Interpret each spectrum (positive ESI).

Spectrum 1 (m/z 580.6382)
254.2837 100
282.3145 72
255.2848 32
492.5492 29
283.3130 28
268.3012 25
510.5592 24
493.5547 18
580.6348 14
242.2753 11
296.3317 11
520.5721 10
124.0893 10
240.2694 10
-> Ion formula probably C39H82NO+. Retention 739 s.
Fragment ions: 240.2694: C16H34N+; 254.2837: C17H36N+; 268.3012: C18H38N+; 282.3145: C19H40N+; 296.3317: C20H42N+; 492.5492: C34H70N+; 510.5592: C34H72NO+; 580.6348: C39H82NO+ precursor

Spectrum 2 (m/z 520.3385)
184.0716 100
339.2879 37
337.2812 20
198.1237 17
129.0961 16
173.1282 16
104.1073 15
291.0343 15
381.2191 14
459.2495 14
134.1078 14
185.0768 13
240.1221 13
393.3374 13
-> Ion formula probably C26H51NO7P+. A better scan would help confirm this. Retention 324 s.

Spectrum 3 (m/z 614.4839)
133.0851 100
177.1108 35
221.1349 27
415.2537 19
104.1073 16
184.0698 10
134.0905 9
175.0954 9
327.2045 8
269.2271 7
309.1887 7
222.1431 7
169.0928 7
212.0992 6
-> Ion formula probably C31H68NO10+. A better scan would help confirm this. Retention 426 s.
Fragment ions: 133.0851: C6H13O3+; 269.2271: C20H29+; 415.2537: C18H39O10+
Candidates for C31H64O10 [M+NH4]+, with the chance of each: CCCCCCCCCCCCCOCCOCCOCCOCCOCCOCCOCCOCCOCCO: 0.23; CC(C)CCCCCCCCCCOCCOCCOCCOCCOCCOCCOCCOCCOCCO: 0.04; other: 0.73

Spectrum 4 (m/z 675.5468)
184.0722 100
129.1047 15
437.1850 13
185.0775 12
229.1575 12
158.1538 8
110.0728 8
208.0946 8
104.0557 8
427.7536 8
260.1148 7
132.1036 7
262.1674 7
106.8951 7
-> Ion formula probably C37H76N2O6P+. Retention 314 s.

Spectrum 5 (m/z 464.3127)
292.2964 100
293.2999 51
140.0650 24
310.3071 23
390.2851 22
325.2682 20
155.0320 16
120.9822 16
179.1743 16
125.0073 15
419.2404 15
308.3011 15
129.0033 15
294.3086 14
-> Ion formula probably C23H47NO6P+. A better scan would help confirm this. Retention 371 s.

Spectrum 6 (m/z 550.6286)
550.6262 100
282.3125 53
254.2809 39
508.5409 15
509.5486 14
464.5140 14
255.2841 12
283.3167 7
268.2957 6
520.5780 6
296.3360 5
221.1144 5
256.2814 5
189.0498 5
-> Ion formula probably C38H80N+. Much of the strong signal is not assigned to this ion. Retention 753 s.

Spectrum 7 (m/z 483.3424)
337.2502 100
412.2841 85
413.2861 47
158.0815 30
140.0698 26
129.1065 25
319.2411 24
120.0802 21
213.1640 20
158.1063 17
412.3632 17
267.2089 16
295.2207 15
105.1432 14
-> [M+NH4]+ of C26H43NO6; a weak lead is glycocholic acid, CC(CCC(=O)NCC(=O)O)C1CCC2C3C(O)CC4CC(O)CCC4(C)C3CC(O)C12C or something close to it. Retention 270 s.

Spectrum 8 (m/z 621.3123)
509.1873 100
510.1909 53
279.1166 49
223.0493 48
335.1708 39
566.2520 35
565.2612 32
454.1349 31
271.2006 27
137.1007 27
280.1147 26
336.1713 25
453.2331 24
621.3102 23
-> Ion formula C33H51O7P2+; adduct and structure open. A better scan would help confirm this. Retention 534 s.

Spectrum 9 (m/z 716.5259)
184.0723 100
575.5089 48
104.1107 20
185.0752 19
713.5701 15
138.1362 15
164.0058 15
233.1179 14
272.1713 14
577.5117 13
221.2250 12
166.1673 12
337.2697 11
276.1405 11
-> Ion formula probably C39H75NO8P+. Retention 637 s.

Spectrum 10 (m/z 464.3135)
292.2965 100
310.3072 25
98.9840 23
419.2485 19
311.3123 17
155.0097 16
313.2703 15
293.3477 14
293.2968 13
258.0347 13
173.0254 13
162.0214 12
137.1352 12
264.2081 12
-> Ion formula probably C23H47NO6P+. A better scan would help confirm this. Retention 382 s.

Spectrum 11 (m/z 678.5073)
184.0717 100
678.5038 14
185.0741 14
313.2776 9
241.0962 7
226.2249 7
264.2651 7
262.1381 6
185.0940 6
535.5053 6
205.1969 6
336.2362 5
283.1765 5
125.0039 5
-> Ion formula C36H73NO8P+; adduct and structure open. Retention 536 s.

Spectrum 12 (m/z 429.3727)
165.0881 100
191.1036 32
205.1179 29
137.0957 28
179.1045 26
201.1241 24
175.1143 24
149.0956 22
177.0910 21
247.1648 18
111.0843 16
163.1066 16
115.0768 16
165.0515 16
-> Ion formula probably C29H49O2+. Much of the strong signal is not assigned to this ion. Retention 587 s.

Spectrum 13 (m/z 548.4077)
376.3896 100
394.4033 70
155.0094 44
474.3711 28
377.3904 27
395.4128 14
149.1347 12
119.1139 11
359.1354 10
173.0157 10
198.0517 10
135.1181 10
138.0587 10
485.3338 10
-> Ion formula probably C29H59NO6P+. A better scan would help confirm this. Retention 507 s.
Fragment ions: 155.0094: C3H8O5P+; 198.0517: C5H13NO5P+; 394.4033: C26H52NO+; 474.3711: C26H53NO4P+

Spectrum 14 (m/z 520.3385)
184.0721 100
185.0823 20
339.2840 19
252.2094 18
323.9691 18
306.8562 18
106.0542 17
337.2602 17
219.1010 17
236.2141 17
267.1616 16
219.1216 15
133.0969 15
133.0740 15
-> Ion formula probably C26H51NO7P+. Retention 325 s.

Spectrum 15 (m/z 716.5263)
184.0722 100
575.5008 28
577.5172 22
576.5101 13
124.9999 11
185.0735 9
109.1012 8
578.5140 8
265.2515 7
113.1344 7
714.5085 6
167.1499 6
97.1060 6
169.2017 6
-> Ion formula probably C39H75NO8P+. Likely class: Glycerophospholipids. Retention 639 s.
Fragment ions: 109.1012: C8H13+; 124.9999: C2H6O4P+; 265.2515: C18H33O+; 575.5008: C37H67O4+; 576.5101: C33H71NO4P+; 577.5172: C37H69O4+; 578.5140: C36H68NO4+

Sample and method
Source: Homo sapiens
Instrument: maXis
Preparation in this study: Sputum metabolites extracted with ethyl acetate and methanol; LC-MS/MS on a maXis qTOF; molecular networking in GNPS.
Material: sputum
Clinical group: cystic fibrosis
Dataset: Rapid Response CF94
Tags: Cystic Fibrosis
